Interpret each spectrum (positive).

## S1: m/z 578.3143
55.0549 = 10 "C4H7+"
59.0497 = 39 "C3H7O+"
83.0493 = 11 "C5H7O+"
83.0858 = 12 "C6H11+"
97.1013 = 25 "C7H13+"
101.0599 = 10 "C5H9O2+"
107.0855 = 10 "C8H11+"
111.0440 = 9 "C6H7O2+"
125.0963 = 42
171.1017 = 9 "C9H15O3+"
185.0811 = 12 "C9H13O4+"
189.1124 = 35 "C9H17O4+"
213.1122 = 11 "C11H17O4+"
227.1282 = 100 "C12H19O4+"
245.1384 = 18 "C12H21O5+"
373.1861 = 24 "C18H29O8+"
397.2224 = 22 "C21H33O7+"
415.2331 = 23 "C21H35O8+"
ID: Tentative composition C27H48NO12+. Eluted at 265 s.

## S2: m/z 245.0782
55.0548 = 8 "C4H7+"
56.9653 = 6
67.0546 = 5 "C5H7+"
69.0703 = 6 "C5H9+"
81.0701 = 9 "C6H9+"
83.0858 = 7 "C6H11+"
93.0700 = 6 "C7H9+"
95.0856 = 7 "C7H11+"
97.1014 = 24
99.0805 = 6 "C6H11O+"
107.0857 = 8 "C8H11+"
109.1012 = 5 "C8H13+"
125.0962 = 25
146.0968 = 5
149.0236 = 6 "C8H5O3+ (C4H9NaO lost)"
189.1123 = 22
227.0859 = 5
245.0785 = 100 "precursor"
ID: Tentative composition C12H14NaO4+. This scan alone may not settle the call. Estimated probability 0.84. Eluted at 264 s.

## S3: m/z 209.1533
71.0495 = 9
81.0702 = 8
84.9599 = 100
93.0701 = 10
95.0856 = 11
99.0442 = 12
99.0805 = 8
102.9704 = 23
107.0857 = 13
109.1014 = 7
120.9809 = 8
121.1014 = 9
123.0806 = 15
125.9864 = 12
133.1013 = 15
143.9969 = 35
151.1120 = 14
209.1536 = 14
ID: Likely formula C13H20O2 ([M+H]+, ion C13H21O2+). Some main peaks are unassigned, so the spectrum may be mixed. Eluted at 263 s.

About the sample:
Organism: Homo sapiens
MS platform: Q Exactive
Clinical group: healthy
Extract: ethanol-water (9:1)
Method: C18 positive ESI, Q Exactive
Material: anal region
Study: Amerindians UrbanizationGradient
